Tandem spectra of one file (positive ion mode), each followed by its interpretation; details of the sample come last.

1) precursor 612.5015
612.5032/100 "precursor"
595.4760/52 "C32H67O9+ (NH3 lost)"
596.4816/13
133.0858/10
177.1099/10
371.2267/8 "C16H35O9+"
357.3322/6
313.3078/6 "C20H41O2+"
221.1360/5
597.4825/5
117.0904/3 "C6H13O2+"
269.2823/2
551.4477/2
327.2024/2
265.1637/2
372.2295/2
401.3576/2
314.3159/2
309.1927/2
295.1879/1
358.3369/1
464.4094/1
283.1757/1
225.2525/1
507.4242/1
267.1511/1
463.3983/1
131.0688/1
Call: [M+NH4]+ of C32H66O9; a weak lead is CCCCCCCCCCCCCCCCOCCOCCOCCOCCOCCOCCOCCOCCO or something close to it. Eluted at 8.0 min.
Possible structures for C32H66O9 [M+NH4]+ (probability): CCCCCCCCCCCCCCCCOCCOCCOCCOCCOCCOCCOCCOCCO (0.52); not listed (0.48)

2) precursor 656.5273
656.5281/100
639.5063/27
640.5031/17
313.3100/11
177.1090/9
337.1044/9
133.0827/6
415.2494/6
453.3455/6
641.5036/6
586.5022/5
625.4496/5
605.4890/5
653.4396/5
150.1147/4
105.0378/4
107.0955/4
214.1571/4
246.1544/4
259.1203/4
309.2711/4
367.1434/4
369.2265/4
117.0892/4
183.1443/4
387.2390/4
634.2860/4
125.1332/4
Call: Ion formula probably C34H74NO10+. A better scan would help confirm this. Eluted at 8.0 min.

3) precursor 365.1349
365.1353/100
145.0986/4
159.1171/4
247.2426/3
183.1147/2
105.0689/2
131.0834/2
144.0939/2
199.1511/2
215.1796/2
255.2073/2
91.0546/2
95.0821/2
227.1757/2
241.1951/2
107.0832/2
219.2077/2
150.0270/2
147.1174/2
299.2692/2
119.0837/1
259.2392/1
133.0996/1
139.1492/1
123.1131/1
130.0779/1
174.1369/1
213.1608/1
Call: The ion is C20H22NaO5+. This ion alone may not settle the call. Eluted at 8.0 min.

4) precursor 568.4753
568.4762/100 "precursor"
551.4495/88 "C30H63O8+ (NH3 lost)"
552.4497/31 "C29H62NO8+ (CH4 lost)"
327.1982/14 "C14H31O8+"
133.0844/14
177.1109/10
553.4564/10
313.3098/10
221.1350/7 "C10H21O5+"
357.3336/7
328.2042/5
314.3136/4
309.1872/4 "C14H29O7+"
463.3914/3
358.3399/3
269.2827/3
329.2029/2
265.1622/2
507.4214/2
161.1159/2
266.1697/2
500.2534/2
Call: Ion formula probably C30H66NO8+. A better scan would help confirm this. Eluted at 8.0 min.

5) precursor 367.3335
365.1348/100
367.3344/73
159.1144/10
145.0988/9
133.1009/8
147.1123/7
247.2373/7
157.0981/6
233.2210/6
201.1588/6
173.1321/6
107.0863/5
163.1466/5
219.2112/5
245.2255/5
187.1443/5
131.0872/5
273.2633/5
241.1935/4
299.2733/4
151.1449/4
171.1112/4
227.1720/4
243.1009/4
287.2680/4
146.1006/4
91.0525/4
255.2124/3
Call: Ion formula probably C27H43+. A better scan would help confirm this. Eluted at 8.0 min.

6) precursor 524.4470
507.4246/100 "C28H59O7+ (NH3 lost)"
524.4470/32 "precursor"
507.3766/32
508.4251/24
283.1754/15 "C12H27O7+"
133.0876/14
313.3112/14
464.3919/11 "C25H54NO6+ (C3H8O lost)"
491.3670/11
479.3835/10
175.1456/10 "C13H19+"
269.2914/10
121.0996/9 "C9H13+"
521.2148/9
509.4734/9
509.3780/8
111.1135/8
178.1166/8
373.2403/8
433.3636/7
313.2762/7
508.3634/7
195.1381/7 "C12H19O2+"
243.2029/7
260.1214/7
266.1748/7
328.2115/7
509.4336/7
Call: C28H62NO7+; most likely C28H58O7 as [M+NH4]+. No structure assigned. Likely class: Organooxygen compounds. A better scan would help confirm this. Eluted at 8.0 min.
Possible structures for C28H58O7 [M+NH4]+ (probability): CCCCCCCCCCCCCCCCOCCOCCOCCOCCOCCOCCO (0.47); not listed (0.53)

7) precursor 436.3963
419.3707/100 "C24H51O5+ (NH3 lost)"
195.1217/37 "C8H19O5+"
420.3747/26
133.0855/11
313.3083/7
177.1108/6
421.3772/5
196.1249/5
375.3461/3
225.2553/3
Call: [M+NH4]+ of C24H50O5; a weak lead is 2-[2-[2-(2-hexadecoxyethoxy)ethoxy]ethoxy]ethanol, CCCCCCCCCCCCCCCCOCCOCCOCCOCCO or something close to it. Likely class: Organooxygen compounds. Eluted at 8.0 min.
Possible structures for C24H50O5 [M+NH4]+ (probability): 2-[2-[2-(2-hexadecoxyethoxy)ethoxy]ethoxy]ethanol, CCCCCCCCCCCCCCCCOCCOCCOCCOCCO (0.54); not listed (0.46)

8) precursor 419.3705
195.1208/100 "C8H19O5+"
419.3690/66 "precursor"
133.0848/39
177.1094/31
134.0874/20
151.0943/17 "C6H15O4+"
223.1167/8
178.1075/7
155.1818/7
127.1460/7 "C9H19+"
171.1509/7
289.2223/7
170.2007/6
184.1194/6
226.2565/6
141.1640/6 "C10H21+"
169.1937/6 "C12H25+"
267.1521/6
385.3321/6 "C23H45O4+ (CH6O lost)"
107.0728/6
123.1152/6 "C9H15+"
135.1168/6 "C10H15+"
153.0420/6
161.1347/6
320.6771/6
149.1345/6
216.1458/6
303.2303/6
Call: C24H51O5+; most likely C24H50O5 as [M+H]+. No structure assigned. Eluted at 8.0 min.
Possible structures for C24H50O5 [M+H]+ (probability): 2-[2-[2-(2-hexadecoxyethoxy)ethoxy]ethoxy]ethanol, CCCCCCCCCCCCCCCCOCCOCCOCCOCCO (0.38); 2-[2-[2-(2-hexadecan-6-yloxyethoxy)ethoxy]ethoxy]ethanol, CCCCCCCCCCC(CCCCC)OCCOCCOCCOCCO (0.06); 2-[2-[2-(2-hexadecan-5-yloxyethoxy)ethoxy]ethoxy]ethanol, CCCCCCCCCCCC(CCCC)OCCOCCOCCOCCO (0.04); CCCCCCC(CCC(CC)CCCC)OCCOCCOCCOCCO (0.04); 1-[2-[2-[2-(2-hexoxyethoxy)ethoxy]ethoxy]ethoxy]decane, CCCCCCCCCCOCCOCCOCCOCCOCCCCCC (0.04); not listed (0.44)

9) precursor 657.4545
401.2152/100 "C20H33O8+"
383.2034/93 "C20H31O7+"
213.1109/66 "C11H17O4+"
483.3665/66 "C28H51O6+"
227.1280/44 "C12H19O4+"
640.4475/42
469.3516/38 "C27H49O6+"
639.4467/36 "C36H63O9+ (H2O lost)"
402.2143/32
384.2095/26
467.3727/20 "C28H51O5+"
125.0959/16 "C8H13O+"
641.4443/15
228.1306/15
309.2744/15 "C20H37O2+"
269.1737/14 "C15H25O4+"
245.1357/12 "C12H21O5+"
313.2758/12
385.2206/11 "C20H33O7+"
155.1025/9
470.3543/9
507.3977/9 "C31H55O5+"
351.2513/8 "C21H35O4+"
657.4555/8 "precursor"
333.2960/8 "C19H41O4+"
573.4257/7
607.4847/7
492.3824/7
Call: Ion formula probably C36H65O10+. Eluted at 8.1 min.

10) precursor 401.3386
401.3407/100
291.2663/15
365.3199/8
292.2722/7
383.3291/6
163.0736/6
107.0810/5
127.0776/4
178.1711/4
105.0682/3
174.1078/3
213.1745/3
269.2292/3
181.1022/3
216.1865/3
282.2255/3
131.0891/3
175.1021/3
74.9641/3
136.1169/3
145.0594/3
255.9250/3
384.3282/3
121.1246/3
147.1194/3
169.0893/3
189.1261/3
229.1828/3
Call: Ion formula probably C27H45O2+. Eluted at 8.1 min.

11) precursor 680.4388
365.1351/100 "C22H21O5+"
337.1032/52
366.1346/28
680.4367/21 "precursor"
677.4700/19
338.1016/18 "C19H16NO5+"
678.5137/15
495.3693/14 "C29H51O6+"
283.2643/13 "C18H35O2+"
172.1067/11
153.0918/10 "C9H13O2+"
291.1984/10
399.2354/10 "C21H35O7+"
640.3329/10
97.1041/10
119.0853/10 "C9H11+"
503.3572/10 "C27H51O8+"
641.3798/10
676.6301/10
233.1668/9
298.1760/9
383.2078/9 "C20H31O7+"
509.3690/9 "C26H53O9+"
644.4397/9
647.4407/9
137.1348/9
217.1230/9 "C14H17O2+"
228.1335/9
Call: Ion formula probably C37H62NO10+. A better scan would help confirm this. Eluted at 8.1 min.

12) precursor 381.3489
381.3492/100 "precursor"
145.1015/18 "C11H13+"
241.1949/16 "C18H25+"
133.1000/16 "C10H13+"
159.1177/11 "C12H15+"
261.2578/10 "C19H33+"
213.1592/9
95.0826/9
147.1171/8 "C11H15+"
121.1005/8 "C9H13+"
131.0820/8
143.0844/8 "C11H11+"
193.1873/8
200.1471/8
151.1483/7 "C11H19+"
91.0529/6 "C7H7+"
247.2406/6 "C18H31+"
199.1449/6 "C15H19+"
275.2743/6 "C20H35+"
119.0859/5 "C9H11+"
255.2098/5 "C19H27+"
276.2868/5
185.1329/5 "C14H17+"
117.0748/5
105.0694/5 "C8H9+"
126.1335/5
144.0960/5
215.1752/5
Call: Ion formula probably C28H45+. A better scan would help confirm this. Eluted at 8.2 min.
Possible structures for C28H44 [M+H]+ (probability): C=C(CCC(C)C1CCC2C3CC=C4C=CCCC4(C)C3CCC12C)C(C)C (0.10); CC(C)C(C)CCC(C)C1CCC2C3C=CC4=CC=CCC4(C)C3CCC12C (0.04); CC(C)CCCC(C)C1CCC2C3=CC=C4C=CCCC4(C)C3(C)CCC21C (0.03); not listed (0.83)

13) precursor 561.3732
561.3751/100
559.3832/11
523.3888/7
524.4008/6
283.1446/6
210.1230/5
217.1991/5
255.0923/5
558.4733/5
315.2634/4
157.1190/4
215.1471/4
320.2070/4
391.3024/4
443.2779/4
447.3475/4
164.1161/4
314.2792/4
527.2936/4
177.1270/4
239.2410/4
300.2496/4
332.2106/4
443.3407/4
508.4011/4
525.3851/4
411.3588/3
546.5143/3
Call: Ion formula probably C31H54NaO7+. This ion alone may not settle the call. Eluted at 8.2 min.

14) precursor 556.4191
521.3795/100 "C31H53O6+ (H2O + NH3 lost)"
313.2725/97 "C19H37O3+"
283.1530/62 "C15H23O5+"
522.3859/21
163.1117/18 "C11H15O+"
284.1544/15
314.2778/15
107.0826/12
135.1137/11
227.1242/10 "C12H19O4+"
315.2740/8
554.5402/7
91.0574/7
523.3837/7
553.3920/7
327.2827/6
538.4825/6
239.2390/6
245.1394/6
255.2511/6
315.0657/6
380.7248/6
208.1450/6
209.1138/6 "C12H17O3+"
211.1185/6
222.1643/6
254.1406/6
408.3238/6 "C28H42NO+"
Call: Ion formula probably C31H58NO7+. Eluted at 8.2 min.

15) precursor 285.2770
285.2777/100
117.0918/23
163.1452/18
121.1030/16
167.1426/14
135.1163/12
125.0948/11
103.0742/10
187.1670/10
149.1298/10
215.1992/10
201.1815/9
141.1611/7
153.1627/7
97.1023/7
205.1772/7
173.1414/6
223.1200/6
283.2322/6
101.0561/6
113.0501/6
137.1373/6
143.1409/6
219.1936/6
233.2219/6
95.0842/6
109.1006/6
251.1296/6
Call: [M+H]+ of C18H36O2; a weak lead is Methyl heptadecanoate, CCCCCCCCCCCCCCCCC(=O)OC or something close to it. Eluted at 8.2 min.

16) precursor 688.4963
397.2211/100
227.1266/85 "C12H19O4+"
653.4620/76 "C37H65O9+ (H2O + NH3 lost)"
415.2312/74 "C21H35O8+"
483.3654/60 "C28H51O6+"
654.4617/42 "C36H64NO9+ (CH6O lost)"
416.2354/27
484.3679/26
398.2215/22
688.5005/18 "precursor"
107.0846/16 "C8H11+"
125.0953/15 "C8H13O+"
671.4750/14 "C37H67O10+ (NH3 lost)"
228.1316/11
655.4629/11
245.1362/11 "C12H21O5+"
135.0796/9 "C9H11O+"
97.0989/9 "C7H13+"
171.1017/7 "C9H15O3+"
189.1114/6 "C9H17O4+"
153.0896/6 "C9H13O2+"
485.3721/5
672.4693/5 "C36H66NO10+ (CH4 lost)"
686.4906/5
417.2354/4
246.1470/3
95.0841/3
486.3835/3
Call: The ion is C37H70NO10+. Likely class: Glycerolipids. Eluted at 8.3 min.

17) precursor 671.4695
227.1266/100 "C12H19O4+"
397.2217/90 "C21H33O7+"
415.2314/85 "C21H35O8+"
653.4615/76 "C37H65O9+ (H2O lost)"
483.3653/70 "C28H51O6+"
654.4671/35
398.2243/35
125.0954/33 "C8H13O+"
416.2335/32
484.3686/26
228.1286/16
189.1109/13 "C9H17O4+"
245.1368/10 "C12H21O5+"
97.0990/9 "C7H13+"
485.3712/9
655.4678/8
153.0901/8 "C9H13O2+"
417.2379/8
171.1010/8 "C9H15O3+"
229.1289/7
313.2736/7 "C19H37O3+"
107.0848/6 "C8H11+"
135.0801/6 "C9H11O+"
209.1202/5
111.0794/4 "C7H11O+"
669.5212/4
109.0990/4
501.3813/4
Call: Ion formula probably C37H67O10+. Eluted at 8.3 min.

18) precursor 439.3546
439.3564/100
149.0973/8
135.0790/6 "C9H11O+"
109.1009/4 "C8H13+"
107.0833/4 "C8H11+"
131.0864/4 "C10H11+"
187.1500/4
119.0851/4 "C9H11+"
105.0337/4 "C7H5O+"
149.1305/4 "C11H17+"
105.0686/4 "C8H9+"
191.1434/4 "C13H19O+"
163.0747/3 "C10H11O2+"
137.1292/3
145.1012/3 "C11H13+"
129.0668/3
207.1743/3 "C14H23O+"
135.1161/3 "C10H15+"
151.1029/3
203.1813/3
187.1073/2
123.0789/2 "C8H11O+"
287.2344/2 "C20H31O+"
171.1148/2 "C13H15+"
423.3572/2
147.1163/2 "C11H15+"
175.1443/2
163.1142/2
Call: Ion formula probably C30H47O2+. Eluted at 8.3 min.

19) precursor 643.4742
387.2375/100 "C20H35O7+"
625.4692/76 "C36H65O8+ (H2O lost)"
369.2262/54 "C20H33O6+"
227.1272/49 "C12H19O4+"
483.3656/40 "C28H51O6+"
455.3715/38 "C27H51O5+"
626.4725/33
388.2383/28
245.1371/25 "C12H21O5+"
313.2700/23 "C19H37O3+"
370.2278/21
125.0959/15 "C8H13O+"
314.2708/12
228.1319/12
456.3715/10
107.0844/9 "C8H11+"
239.2337/9 "C16H31O+"
213.1066/8
385.2497/7
484.3694/7
457.3695/7
467.3810/6
97.0996/6 "C7H13+"
153.0877/6
311.2197/5 "C18H31O4+"
171.1011/5 "C9H15O3+"
523.3953/5 "C31H55O6+"
246.1475/5
Call: Ion formula probably C36H67O9+. Eluted at 8.3 min.

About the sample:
Sample origin: Homo sapiens
Mass spectrometer: maXis
Preparation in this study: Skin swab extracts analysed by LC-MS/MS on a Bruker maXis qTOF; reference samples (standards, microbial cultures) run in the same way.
Material: skin swab
Dataset: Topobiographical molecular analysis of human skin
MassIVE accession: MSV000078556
